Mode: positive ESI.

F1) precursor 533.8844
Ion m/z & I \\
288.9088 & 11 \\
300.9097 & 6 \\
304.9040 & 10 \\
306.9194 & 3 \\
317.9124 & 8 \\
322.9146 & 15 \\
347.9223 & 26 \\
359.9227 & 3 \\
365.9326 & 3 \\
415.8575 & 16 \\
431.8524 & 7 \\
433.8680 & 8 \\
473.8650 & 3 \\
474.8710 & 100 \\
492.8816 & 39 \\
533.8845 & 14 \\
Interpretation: Likely inorganic or metal-containing ion. It comes off at 27.7 min.

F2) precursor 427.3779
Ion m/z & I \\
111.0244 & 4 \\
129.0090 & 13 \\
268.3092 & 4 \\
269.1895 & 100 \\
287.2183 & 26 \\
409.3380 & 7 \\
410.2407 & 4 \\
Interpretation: The ion is C26H51O4+. This scan alone may not settle the call. Some main peaks are unassigned, so the spectrum may be mixed. It comes off at 27.8 min.

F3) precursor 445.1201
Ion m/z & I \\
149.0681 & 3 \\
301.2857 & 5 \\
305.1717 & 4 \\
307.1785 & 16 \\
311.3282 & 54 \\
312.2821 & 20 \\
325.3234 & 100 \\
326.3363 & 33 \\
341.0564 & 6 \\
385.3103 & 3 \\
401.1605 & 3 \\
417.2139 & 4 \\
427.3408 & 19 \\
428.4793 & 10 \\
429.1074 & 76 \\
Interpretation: Likely siloxane background ion. This scan alone may not settle the call. It comes off at 27.9 min.

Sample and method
Source: Homo sapiens
Acquired on: LTQ Orbitrap Velos
This injection: method: lipidomics LC-MS/MS, positive mode, C18 column, LTQ Orbitrap Velos; time: 0 h; treatment: mock infection; material: cultured lung cells, lipid extract; extract: MPLEx chloroform/methanol, organic phase (lipids); strain: Calu-3
Study: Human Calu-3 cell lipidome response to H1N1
Tags: omics, lipidomics, H7N9
